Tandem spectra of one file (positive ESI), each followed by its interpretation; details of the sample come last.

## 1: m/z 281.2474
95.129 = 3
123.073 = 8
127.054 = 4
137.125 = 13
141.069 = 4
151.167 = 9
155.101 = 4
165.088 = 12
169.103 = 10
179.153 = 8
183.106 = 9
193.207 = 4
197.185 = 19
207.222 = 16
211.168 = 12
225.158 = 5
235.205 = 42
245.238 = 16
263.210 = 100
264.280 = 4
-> Ion formula probably C18H33O2+. Some main peaks are unassigned, so the spectrum may be mixed. Eluted at 21.7 min.

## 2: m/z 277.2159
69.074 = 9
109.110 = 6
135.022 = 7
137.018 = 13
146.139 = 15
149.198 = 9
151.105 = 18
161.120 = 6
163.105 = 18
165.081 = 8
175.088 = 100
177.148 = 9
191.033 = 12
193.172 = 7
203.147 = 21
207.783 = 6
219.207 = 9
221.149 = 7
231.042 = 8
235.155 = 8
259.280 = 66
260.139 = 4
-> Ion formula C18H29O2+; adduct and structure open. This scan alone may not settle the call. Some main peaks are unassigned, so the spectrum may be mixed. Eluted at 21.9 min.

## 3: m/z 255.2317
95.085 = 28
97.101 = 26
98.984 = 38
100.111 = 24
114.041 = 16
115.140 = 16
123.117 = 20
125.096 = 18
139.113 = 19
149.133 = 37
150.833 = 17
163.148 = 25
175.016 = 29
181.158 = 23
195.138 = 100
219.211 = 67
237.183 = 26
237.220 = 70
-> Ion formula probably C16H31O2+. Eluted at 22.4 min.

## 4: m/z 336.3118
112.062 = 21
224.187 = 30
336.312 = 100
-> Tentatively CC(C)(C)CC(C)(C)Nc1ncnc(NC(C)(C)CC(C)(C)C)n1 (C19H37N5, [M+H]+). Class: Triazines. Eluted at 23.0 min.
Chance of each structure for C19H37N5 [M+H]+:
- CC(C)(C)CC(C)(C)Nc1ncnc(NC(C)(C)CC(C)(C)C)n1 0.51
- 2-N,4-N-bis(2-ethylhexyl)-1,3,5-triazine-2,4-diamine, CCCCC(CC)CNc1ncnc(NCC(CC)CCCC)n1 0.06
- CCC(C)(C)C(C)(C)Nc1ncnc(NC(C)(C)C(C)(C)CC)n1 0.03
- not listed 0.40
Peaks:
- m/z 336.312 C19H38N5+ (precursor)
- m/z 224.187 C11H22N5+ (C8H16 lost)

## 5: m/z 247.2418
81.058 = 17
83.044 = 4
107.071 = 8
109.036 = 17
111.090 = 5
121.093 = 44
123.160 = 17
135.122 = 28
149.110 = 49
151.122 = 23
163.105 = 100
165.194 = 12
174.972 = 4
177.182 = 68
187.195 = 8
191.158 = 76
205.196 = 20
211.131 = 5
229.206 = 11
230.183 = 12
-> Ion formula C18H31+; adduct and structure open. This scan alone may not settle the call. Some main peaks are unassigned, so the spectrum may be mixed. Eluted at 23.1 min.

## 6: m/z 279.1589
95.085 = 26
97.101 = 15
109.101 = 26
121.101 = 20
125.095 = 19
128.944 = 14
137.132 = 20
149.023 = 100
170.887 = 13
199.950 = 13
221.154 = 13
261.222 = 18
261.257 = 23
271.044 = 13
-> Likely formula C16H22O4 ([M+H]+, ion C16H23O4+). Class: Benzene and substituted derivatives. Eluted at 23.3 min.
Chance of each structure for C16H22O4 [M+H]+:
- Dibutyl phthalate, CCCCOC(=O)c1ccccc1C(=O)OCCCC 0.10
- Octyl hydrogen phthalate, CCCCCCCCOC(=O)c1ccccc1C(=O)O 0.03
- not listed 0.87
Peaks:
- m/z 221.154 C14H21O2+ (C2H2O2 lost)
- m/z 149.023 C8H5O3+ (C8H18O lost)
- m/z 137.132 C10H17+ (C6H6O4 lost)
- m/z 125.095 C8H13O+ (C8H10O3 lost)
- m/z 121.101 C9H13+ (C7H10O4 lost)
- m/z 109.101 C8H13+ (C8H10O4 lost)
- m/z 97.101 C7H13+ (C9H10O4 lost)
- m/z 95.085 C7H11+ (C9H12O4 lost)

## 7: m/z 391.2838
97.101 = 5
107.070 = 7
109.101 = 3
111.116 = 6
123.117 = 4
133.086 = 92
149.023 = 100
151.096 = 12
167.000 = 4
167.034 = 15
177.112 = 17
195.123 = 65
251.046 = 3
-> Ion formula probably C24H39O4+. Eluted at 23.5 min.
Peaks:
- m/z 167.034 C8H7O4+
- m/z 151.096 C6H15O4+
- m/z 149.023 C8H5O3+
- m/z 123.117 C9H15+
- m/z 111.116 C8H15+
- m/z 107.070 C4H11O3+
- m/z 97.101 C7H13+

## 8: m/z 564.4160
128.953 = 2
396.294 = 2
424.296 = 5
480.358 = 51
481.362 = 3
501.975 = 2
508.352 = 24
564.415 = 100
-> Ion formula probably C35H54N3O3+. Eluted at 23.6 min.
Peaks:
- m/z 564.415 C35H54N3O3+ (precursor)
- m/z 508.352 C31H46N3O3+ (C4H8 lost)
- m/z 480.358 C30H46N3O2+ (C5H8O lost)
- m/z 424.296 C26H38N3O2+ (C9H16O lost)

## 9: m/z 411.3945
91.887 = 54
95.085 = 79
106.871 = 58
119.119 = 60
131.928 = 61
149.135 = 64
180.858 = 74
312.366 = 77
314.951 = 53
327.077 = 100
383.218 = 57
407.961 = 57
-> Ion formula probably C25H51N2O2+. This scan alone may not settle the call. Eluted at 23.7 min.

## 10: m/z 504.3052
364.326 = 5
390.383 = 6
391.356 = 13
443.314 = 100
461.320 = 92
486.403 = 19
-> Ion formula probably C23H48NNaO7P+. Some main peaks are unassigned, so the spectrum may be mixed. Eluted at 24.0 min.

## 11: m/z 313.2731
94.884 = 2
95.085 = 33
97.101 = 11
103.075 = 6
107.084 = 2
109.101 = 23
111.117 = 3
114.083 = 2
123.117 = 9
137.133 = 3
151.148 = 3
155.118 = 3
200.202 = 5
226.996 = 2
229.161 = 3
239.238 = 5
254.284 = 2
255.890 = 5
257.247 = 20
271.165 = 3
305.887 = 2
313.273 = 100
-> Likely the lipid MG 16:0 (C19H38O4, [M+H-H2O]+). Eluted at 24.0 min.
Peaks:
- m/z 313.273 C19H37O3+ (precursor)
- m/z 257.247 C16H33O2+ (C3H4O lost)
- m/z 239.238 C16H31O+ (C3H6O2 lost)
- m/z 151.148 C11H19+ (C8H18O3 lost)
- m/z 137.133 C10H17+ (C9H20O3 lost)
- m/z 123.117 C9H15+ (C10H22O3 lost)
- m/z 111.117 C8H15+
- m/z 109.101 C8H13+
- m/z 107.084 C8H11+
- m/z 103.075 C5H11O2+
- m/z 97.101 C7H13+
- m/z 95.085 C7H11+

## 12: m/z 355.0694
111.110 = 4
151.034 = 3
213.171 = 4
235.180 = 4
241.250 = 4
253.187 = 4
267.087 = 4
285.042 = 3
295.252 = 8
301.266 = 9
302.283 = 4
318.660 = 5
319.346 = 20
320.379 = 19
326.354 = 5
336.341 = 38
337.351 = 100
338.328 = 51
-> Reads as siloxane background ion. This scan alone may not settle the call. Eluted at 24.0 min.

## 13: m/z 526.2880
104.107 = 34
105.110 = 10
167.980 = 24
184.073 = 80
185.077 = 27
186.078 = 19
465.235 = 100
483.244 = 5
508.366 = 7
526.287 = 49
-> Small ions: 104.107 C5H14NO+. Ranked ion formulas (unconfirmed): C27H41N3NaO6+, score 0.11. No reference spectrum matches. Eluted at 24.1 min.

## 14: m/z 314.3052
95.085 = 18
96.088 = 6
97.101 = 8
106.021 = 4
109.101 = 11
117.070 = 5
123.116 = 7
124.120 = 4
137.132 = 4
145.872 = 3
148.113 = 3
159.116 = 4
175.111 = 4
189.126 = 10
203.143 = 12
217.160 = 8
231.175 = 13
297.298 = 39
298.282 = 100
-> Ion formula C19H40NO2+; adduct and structure open. This scan alone may not settle the call. Some main peaks are unassigned, so the spectrum may be mixed. Eluted at 24.9 min.

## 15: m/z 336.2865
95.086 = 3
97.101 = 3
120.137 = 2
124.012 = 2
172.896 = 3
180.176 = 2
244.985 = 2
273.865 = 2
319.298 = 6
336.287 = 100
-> Ion formula probably C19H39NNaO2+. This ion alone may not settle the call. Eluted at 25.0 min.

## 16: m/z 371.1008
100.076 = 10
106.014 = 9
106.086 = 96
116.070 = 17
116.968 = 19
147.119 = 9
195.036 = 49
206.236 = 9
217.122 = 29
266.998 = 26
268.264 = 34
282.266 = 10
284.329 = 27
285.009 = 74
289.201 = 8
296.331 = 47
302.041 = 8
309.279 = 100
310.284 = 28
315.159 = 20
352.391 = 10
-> Reads as siloxane background ion. This scan alone may not settle the call. Eluted at 25.0 min.

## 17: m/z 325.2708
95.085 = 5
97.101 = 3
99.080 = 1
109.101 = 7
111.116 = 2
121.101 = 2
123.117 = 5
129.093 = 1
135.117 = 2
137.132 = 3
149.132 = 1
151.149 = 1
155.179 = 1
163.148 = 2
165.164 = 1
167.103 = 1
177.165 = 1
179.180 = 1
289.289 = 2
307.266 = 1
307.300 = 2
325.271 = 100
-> Small ions: 155.179 C11H23+, 123.117 C9H15+, 121.101 C9H13+, 111.116 C8H15+, 109.101 C8H13+, 99.080 C6H11O+, 97.101 C7H13+, 95.085 C7H11+. No confident formula. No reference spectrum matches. Eluted at 25.1 min.

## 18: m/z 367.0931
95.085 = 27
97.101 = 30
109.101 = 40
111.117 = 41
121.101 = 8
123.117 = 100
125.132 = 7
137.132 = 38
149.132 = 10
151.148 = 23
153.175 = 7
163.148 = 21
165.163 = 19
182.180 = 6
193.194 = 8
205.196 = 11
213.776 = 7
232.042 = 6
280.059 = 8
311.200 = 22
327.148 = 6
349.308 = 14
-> Small ions: 165.163 C12H21+, 163.148 C12H19+, 151.148 C11H19+, 149.132 C11H17+, 137.132 C10H17+, 125.132 C9H17+, 123.117 C9H15+, 121.101 C9H13+, 111.117 C8H15+, 109.101 C8H13+, 97.101 C7H13+, 95.085 C7H11+. No confident formula. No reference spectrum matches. Eluted at 25.2 min.

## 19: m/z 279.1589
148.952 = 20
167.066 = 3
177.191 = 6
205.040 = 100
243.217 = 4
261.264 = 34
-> Ion formula C16H23O4+; adduct and structure open. This scan alone may not settle the call. Some main peaks are unassigned, so the spectrum may be mixed. Eluted at 25.3 min.

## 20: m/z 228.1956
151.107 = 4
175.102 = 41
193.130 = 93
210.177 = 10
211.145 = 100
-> Ion formula probably C13H26NO2+. This scan alone may not settle the call. Some main peaks are unassigned, so the spectrum may be mixed. Eluted at 25.7 min.

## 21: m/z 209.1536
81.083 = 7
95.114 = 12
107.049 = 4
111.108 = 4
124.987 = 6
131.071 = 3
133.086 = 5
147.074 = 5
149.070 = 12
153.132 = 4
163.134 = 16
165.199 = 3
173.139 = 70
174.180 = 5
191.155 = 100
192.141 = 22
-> Ion formula C13H21O2+; adduct and structure open. This scan alone may not settle the call. Some main peaks are unassigned, so the spectrum may be mixed. Eluted at 25.8 min.

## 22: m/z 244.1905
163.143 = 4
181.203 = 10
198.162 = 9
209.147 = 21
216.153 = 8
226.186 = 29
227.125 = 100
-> Ion formula probably C13H26NO3+. This scan alone may not settle the call. Some main peaks are unassigned, so the spectrum may be mixed. Eluted at 25.9 min.

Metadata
Organism: Homo sapiens
Instrument: LTQ Orbitrap Velos
Method: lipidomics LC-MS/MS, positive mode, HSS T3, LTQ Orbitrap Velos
Material: primary lung fibroblasts
Time: 48 h
Treatment: icMERS-CoV infection
Study: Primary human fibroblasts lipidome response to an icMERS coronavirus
